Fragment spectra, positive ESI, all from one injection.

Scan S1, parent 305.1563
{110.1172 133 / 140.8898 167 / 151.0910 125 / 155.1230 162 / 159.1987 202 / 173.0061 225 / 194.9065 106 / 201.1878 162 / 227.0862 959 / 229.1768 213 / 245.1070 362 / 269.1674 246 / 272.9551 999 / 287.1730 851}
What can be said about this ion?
Ion formula C12H26NaO7+; adduct and structure open. Another ion of the same compound would help confirm this. Some main peaks are unassigned, so the spectrum may be mixed. Retention time: 2.6 min.

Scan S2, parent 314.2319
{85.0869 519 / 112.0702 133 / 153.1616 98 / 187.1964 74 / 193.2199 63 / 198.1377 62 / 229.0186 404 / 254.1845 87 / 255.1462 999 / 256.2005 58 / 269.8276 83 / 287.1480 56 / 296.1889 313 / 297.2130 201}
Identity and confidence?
Tentative composition C17H32NO4+. A better scan would help confirm this. Retention time: 3.3 min.

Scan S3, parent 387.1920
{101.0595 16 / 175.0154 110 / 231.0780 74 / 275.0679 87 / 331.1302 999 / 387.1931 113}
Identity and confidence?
Mass differences fit C4H8 to 331.1302. Tentative formulas, best first: C19H32O6P+ 0.17. Retention time: 4.2 min.

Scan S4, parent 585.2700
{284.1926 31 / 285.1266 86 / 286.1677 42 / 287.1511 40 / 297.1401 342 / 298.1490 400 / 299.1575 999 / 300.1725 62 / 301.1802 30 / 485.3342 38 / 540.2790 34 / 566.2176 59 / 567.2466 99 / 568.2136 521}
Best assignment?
Tentative composition C32H42ClN2O6+. Retention time: 2.4 min.

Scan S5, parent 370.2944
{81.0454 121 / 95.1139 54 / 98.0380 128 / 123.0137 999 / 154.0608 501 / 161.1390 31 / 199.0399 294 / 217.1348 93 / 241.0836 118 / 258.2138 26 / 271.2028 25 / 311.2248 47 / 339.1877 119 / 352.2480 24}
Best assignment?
Tentative composition C21H40NO4+. A better scan would help confirm this. Some main peaks are unassigned, so the spectrum may be mixed. Retention time: 3.8 min.

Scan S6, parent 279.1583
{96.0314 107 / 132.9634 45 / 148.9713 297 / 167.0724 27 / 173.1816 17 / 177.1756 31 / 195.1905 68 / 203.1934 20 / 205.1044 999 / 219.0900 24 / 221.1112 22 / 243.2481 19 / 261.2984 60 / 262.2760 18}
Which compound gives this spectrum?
Tentative composition C16H23O4+. A better scan would help confirm this. Some main peaks are unassigned, so the spectrum may be mixed. Retention time: 3.7 min.

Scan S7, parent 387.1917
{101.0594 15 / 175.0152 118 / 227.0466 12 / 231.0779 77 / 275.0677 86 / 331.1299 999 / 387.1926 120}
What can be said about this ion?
Mass differences fit C4H8 to 331.1299. Tentative formulas, best first: C19H32O6P+ 0.50. If right, neutral C19H31O6P, [M+H]+. If C19H32O6P+: main product ions: 331.1299 C15H24O6P+, 275.0677 C11H16O6P+, 231.0779 C10H16O4P+, 175.0152 C6H8O4P+. Retention time: 4.3 min.

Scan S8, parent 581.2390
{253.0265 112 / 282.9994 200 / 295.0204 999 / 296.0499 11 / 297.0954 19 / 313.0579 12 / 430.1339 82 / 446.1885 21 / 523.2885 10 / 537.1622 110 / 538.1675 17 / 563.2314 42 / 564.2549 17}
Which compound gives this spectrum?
Tentative composition C33H33N4O6+. A better scan would help confirm this. Retention time: 3.1 min.

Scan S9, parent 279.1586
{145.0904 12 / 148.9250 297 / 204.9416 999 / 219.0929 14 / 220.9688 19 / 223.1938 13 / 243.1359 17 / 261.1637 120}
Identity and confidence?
Tentative composition C16H23O4+. A better scan would help confirm this. Some main peaks are unassigned, so the spectrum may be mixed. Retention time: 3.3 min.

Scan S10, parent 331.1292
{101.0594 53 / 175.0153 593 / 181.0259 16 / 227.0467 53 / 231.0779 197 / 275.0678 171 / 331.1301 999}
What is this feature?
Tentative composition C15H24O6P+. Retention time: 4.4 min.
Peak formulas, by exact mass: 101.0594 C5H9O2+; 175.0153 C6H8O4P+; 227.0467 C10H12O4P+; 231.0779 C10H16O4P+; 275.0678 C11H16O6P+ (loss of C4H8); 331.1301 precursor
Chance of each structure for C15H23O6P [M+H]+: CCCCOP(=O)(OCC1(CO)COC1)Oc1ccccc1 (in silico) 0.15; other 0.85

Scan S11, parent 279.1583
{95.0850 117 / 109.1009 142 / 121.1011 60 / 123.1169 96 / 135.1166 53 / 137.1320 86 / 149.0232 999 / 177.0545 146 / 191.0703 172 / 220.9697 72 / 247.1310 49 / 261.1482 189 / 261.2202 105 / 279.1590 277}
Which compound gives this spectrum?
Ion C16H23O4+, likely [M+H]+ of C16H22O4; structure open. Likely class: Benzene and substituted derivatives. Retention time: 4.2 min.
Peak formulas, by exact mass: 95.0850 C7H11+; 109.1009 C8H13+; 121.1011 C9H13+; 123.1169 C9H15+; 135.1166 C10H15+; 137.1320 C10H17+; 149.0232 C8H5O3+; 177.0545 C10H9O3+; 191.0703 C11H11O3+ (loss of C5H12O); 261.1482 C16H21O3+ (loss of H2O); 279.1590 precursor
Chance of each structure for C16H22O4 [M+H]+: Dibutyl phthalate, CCCCOC(=O)c1ccccc1C(=O)OCCCC 0.24; Octyl hydrogen phthalate, CCCCCCCCOC(=O)c1ccccc1C(=O)O 0.07; MEHP, CCCCC(CC)COC(=O)c1ccccc1C(=O)O 0.03; other 0.66

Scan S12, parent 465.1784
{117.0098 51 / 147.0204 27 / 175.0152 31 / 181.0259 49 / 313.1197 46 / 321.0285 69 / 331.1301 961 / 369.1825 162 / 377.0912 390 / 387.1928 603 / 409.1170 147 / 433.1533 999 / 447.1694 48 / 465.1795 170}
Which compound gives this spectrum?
Mass differences fit CH4O to 433.1533, C4H8 to 409.1170. Tentative formulas, best first: C20H35O8P2+ 0.56. If right, neutral C20H34O8P2, [M+H]+. If C20H35O8P2+: assigned ions: 447.1694 C20H33O7P2+, 433.1533 C19H31O7P2+, 409.1170 C16H27O8P2+, 377.0912 C15H23O7P2+, 369.1825 C19H30O5P+, 321.0285 C11H15O7P2+, 313.1197 C15H22O5P+, 181.0259 C5H10O5P+. Retention time: 4.3 min.

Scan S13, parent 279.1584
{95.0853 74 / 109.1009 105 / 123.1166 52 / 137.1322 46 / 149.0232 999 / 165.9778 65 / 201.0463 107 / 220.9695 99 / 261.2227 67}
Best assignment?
Tentatively Dibutyl phthalate, CCCCOC(=O)c1ccccc1C(=O)OCCCC or a related isomer (C16H22O4, [M+H]+). Likely class: Benzene and substituted derivatives. Retention time: 3.5 min.
Peak formulas, by exact mass: 95.0853 C7H11+; 109.1009 C8H13+; 123.1166 C9H15+; 137.1322 C10H17+; 149.0232 C8H5O3+
Chance of each structure for C16H22O4 [M+H]+: Dibutyl phthalate, CCCCOC(=O)c1ccccc1C(=O)OCCCC 0.50; Diisobutyl phthalate, CC(C)COC(=O)c1ccccc1C(=O)OCC(C)C 0.07; MEHP, CCCCC(CC)COC(=O)c1ccccc1C(=O)O 0.05; other 0.38

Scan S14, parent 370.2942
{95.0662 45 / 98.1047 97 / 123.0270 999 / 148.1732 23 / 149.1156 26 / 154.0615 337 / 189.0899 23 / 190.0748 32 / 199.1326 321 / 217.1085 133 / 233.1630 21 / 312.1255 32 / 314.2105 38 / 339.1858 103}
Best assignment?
Tentative composition C21H40NO4+. A better scan would help confirm this. Retention time: 4.3 min.

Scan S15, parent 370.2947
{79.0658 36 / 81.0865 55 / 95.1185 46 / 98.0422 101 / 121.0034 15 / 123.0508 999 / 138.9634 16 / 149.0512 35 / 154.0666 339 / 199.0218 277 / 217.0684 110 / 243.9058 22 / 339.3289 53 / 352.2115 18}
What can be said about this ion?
Tentative composition C21H40NO4+. A better scan would help confirm this. Some main peaks are unassigned, so the spectrum may be mixed. Retention time: 2.2 min.

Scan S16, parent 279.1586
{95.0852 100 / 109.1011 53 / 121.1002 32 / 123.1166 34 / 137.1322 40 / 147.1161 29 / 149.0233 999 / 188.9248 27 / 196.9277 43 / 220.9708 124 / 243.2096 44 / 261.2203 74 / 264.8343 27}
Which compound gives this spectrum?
Ion C16H23O4+, likely [M+H]+ of C16H22O4; structure open. Likely class: Benzene and substituted derivatives. Retention time: 3.3 min.
Peak formulas, by exact mass: 95.0852 C7H11+; 109.1011 C8H13+; 137.1322 C10H17+; 149.0233 C8H5O3+
Chance of each structure for C16H22O4 [M+H]+: Dibutyl phthalate, CCCCOC(=O)c1ccccc1C(=O)OCCCC 0.30; Diisobutyl phthalate, CC(C)COC(=O)c1ccccc1C(=O)OCC(C)C 0.11; MEHP, CCCCC(CC)COC(=O)c1ccccc1C(=O)O 0.08; Octyl hydrogen phthalate, CCCCCCCCOC(=O)c1ccccc1C(=O)O 0.05; other 0.46

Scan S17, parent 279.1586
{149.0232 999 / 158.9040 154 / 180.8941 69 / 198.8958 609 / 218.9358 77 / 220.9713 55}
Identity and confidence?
Tentative composition C16H23O4+. Likely class: Benzene and substituted derivatives. Retention time: 2.2 min.
Peak formulas, by exact mass: 149.0232 C8H5O3+
Chance of each structure for C16H22O4 [M+H]+: Dibutyl phthalate, CCCCOC(=O)c1ccccc1C(=O)OCCCC 0.12; other 0.88

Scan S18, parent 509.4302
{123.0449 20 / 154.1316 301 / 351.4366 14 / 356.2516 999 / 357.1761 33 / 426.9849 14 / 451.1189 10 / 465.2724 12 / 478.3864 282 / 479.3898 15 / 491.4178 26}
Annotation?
Tentative composition C30H57N2O4+. A better scan would help confirm this. Retention time: 3.6 min.

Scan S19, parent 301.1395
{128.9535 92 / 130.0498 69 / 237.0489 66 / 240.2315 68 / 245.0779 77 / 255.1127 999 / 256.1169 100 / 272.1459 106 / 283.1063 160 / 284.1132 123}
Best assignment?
Mass differences fit NH3 to 284.1132. Small ions: 130.0498 C5H8NO3+. Retention time: 2.8 min.

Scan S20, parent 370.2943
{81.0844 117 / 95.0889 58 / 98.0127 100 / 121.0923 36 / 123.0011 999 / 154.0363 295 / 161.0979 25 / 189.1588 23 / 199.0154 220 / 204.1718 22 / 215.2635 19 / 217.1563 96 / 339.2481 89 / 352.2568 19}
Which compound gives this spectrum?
Tentative composition C21H40NO4+. A better scan would help confirm this. Some main peaks are unassigned, so the spectrum may be mixed. Retention time: 4.2 min.

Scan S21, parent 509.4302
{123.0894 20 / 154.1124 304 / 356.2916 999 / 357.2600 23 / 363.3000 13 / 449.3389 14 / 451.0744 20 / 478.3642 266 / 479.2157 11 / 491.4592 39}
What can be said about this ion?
Tentatively Bis(1,2,2,6,6-pentamethyl-4-piperidyl) sebacate, CN1C(C)(C)CC(OC(=O)CCCCCCCCC(=O)OC2CC(C)(C)N(C)C(C)(C)C2)CC1(C)C or a related isomer (C30H56N2O4, [M+H]+). A better scan would help confirm this. Retention time: 3.4 min.
Chance of each structure for C30H56N2O4 [M+H]+: Bis(1,2,2,6,6-pentamethyl-4-piperidyl) sebacate, CN1C(C)(C)CC(OC(=O)CCCCCCCCC(=O)OC2CC(C)(C)N(C)C(C)(C)C2)CC1(C)C 0.22; other 0.78

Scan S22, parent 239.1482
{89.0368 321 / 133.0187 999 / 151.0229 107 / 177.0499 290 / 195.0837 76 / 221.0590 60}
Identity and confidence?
Ion formula C10H23O6+; adduct and structure open. A better scan would help confirm this. Some main peaks are unassigned, so the spectrum may be mixed. Retention time: 2.5 min.

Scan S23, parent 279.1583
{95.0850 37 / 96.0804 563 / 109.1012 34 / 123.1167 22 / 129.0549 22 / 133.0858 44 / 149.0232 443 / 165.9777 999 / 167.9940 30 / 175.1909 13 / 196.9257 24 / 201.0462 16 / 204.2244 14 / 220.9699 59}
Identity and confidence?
Tentative composition C16H23O4+. A better scan would help confirm this. Retention time: 3.7 min.

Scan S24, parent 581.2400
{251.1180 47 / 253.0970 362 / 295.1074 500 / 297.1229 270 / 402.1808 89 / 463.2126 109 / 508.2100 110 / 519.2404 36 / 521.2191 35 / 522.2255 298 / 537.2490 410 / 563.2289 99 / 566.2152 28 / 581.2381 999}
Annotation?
Ion C33H33N4O6+, likely [M+H]+ of C33H32N4O6; structure open. Likely class: Tetrapyrroles and derivatives. Retention time: 2.4 min.
Peak formulas, by exact mass: 251.1180 C16H15N2O+; 253.0970 C15H13N2O2+; 295.1074 C17H15N2O3+; 297.1229 C17H17N2O3+; 402.1808 C24H24N3O3+; 508.2100 C32H30NO5+ (loss of CH3N3O); 519.2404 C32H31N4O3+ (loss of CH2O3); 537.2490 C32H33N4O4+ (loss of CO2); 563.2289 C33H31N4O5+ (loss of H2O); 581.2381 precursor

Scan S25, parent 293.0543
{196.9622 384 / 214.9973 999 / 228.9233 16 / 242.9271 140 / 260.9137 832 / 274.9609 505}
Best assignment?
Likely inorganic or metal-containing ion. Retention time: 2.4 min.

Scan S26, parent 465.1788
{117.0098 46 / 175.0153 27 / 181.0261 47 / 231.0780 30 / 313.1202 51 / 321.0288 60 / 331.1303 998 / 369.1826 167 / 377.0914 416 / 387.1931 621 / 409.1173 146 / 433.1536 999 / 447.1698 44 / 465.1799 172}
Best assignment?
Mass differences fit CH4O to 433.1536, C4H8 to 409.1173. Tentative formulas, best first: C20H35O8P2+ 0.32. Retention time: 4.0 min.

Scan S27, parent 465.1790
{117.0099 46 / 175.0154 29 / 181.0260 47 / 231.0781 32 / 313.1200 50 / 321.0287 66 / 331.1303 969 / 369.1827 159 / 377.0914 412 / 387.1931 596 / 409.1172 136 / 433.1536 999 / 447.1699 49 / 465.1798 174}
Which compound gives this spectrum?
Mass differences fit CH4O to 433.1536, C4H8 to 409.1172. Tentative formulas, best first: C20H35O8P2+ 0.32. Retention time: 4.2 min.

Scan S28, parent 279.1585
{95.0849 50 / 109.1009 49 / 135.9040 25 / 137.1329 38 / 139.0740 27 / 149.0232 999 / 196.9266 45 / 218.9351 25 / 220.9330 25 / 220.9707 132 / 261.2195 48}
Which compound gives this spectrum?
Ion C16H23O4+, likely [M+H]+ of C16H22O4; structure open. Likely class: Benzene and substituted derivatives. Retention time: 3.1 min.
Peak formulas, by exact mass: 95.0849 C7H11+; 109.1009 C8H13+; 149.0232 C8H5O3+
Chance of each structure for C16H22O4 [M+H]+: Dibutyl phthalate, CCCCOC(=O)c1ccccc1C(=O)OCCCC 0.30; Diisobutyl phthalate, CC(C)COC(=O)c1ccccc1C(=O)OCC(C)C 0.11; MEHP, CCCCC(CC)COC(=O)c1ccccc1C(=O)O 0.08; Octyl hydrogen phthalate, CCCCCCCCOC(=O)c1ccccc1C(=O)O 0.05; other 0.46

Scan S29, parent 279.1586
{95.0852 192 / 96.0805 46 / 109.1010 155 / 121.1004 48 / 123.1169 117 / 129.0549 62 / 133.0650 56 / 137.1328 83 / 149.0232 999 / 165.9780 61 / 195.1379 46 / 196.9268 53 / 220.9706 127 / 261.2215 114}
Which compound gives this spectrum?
Ion C16H23O4+, likely [M+H]+ of C16H22O4; structure open. A better scan would help confirm this. Retention time: 3.9 min.
Peak formulas, by exact mass: 95.0852 C7H11+; 109.1010 C8H13+; 121.1004 C9H13+; 123.1169 C9H15+; 129.0549 C6H9O3+; 133.0650 C9H9O+; 137.1328 C10H17+; 149.0232 C8H5O3+; 195.1379 C12H19O2+ (loss of C4H4O2)
Chance of each structure for C16H22O4 [M+H]+: Dibutyl phthalate, CCCCOC(=O)c1ccccc1C(=O)OCCCC 0.13; bis(prop-1-ynyl) decanedioate, CC#COC(=O)CCCCCCCCC(=O)OC#CC 0.03; other 0.84

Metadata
Source: Homo sapiens
MS platform: LTQ Velos ETD
Preparation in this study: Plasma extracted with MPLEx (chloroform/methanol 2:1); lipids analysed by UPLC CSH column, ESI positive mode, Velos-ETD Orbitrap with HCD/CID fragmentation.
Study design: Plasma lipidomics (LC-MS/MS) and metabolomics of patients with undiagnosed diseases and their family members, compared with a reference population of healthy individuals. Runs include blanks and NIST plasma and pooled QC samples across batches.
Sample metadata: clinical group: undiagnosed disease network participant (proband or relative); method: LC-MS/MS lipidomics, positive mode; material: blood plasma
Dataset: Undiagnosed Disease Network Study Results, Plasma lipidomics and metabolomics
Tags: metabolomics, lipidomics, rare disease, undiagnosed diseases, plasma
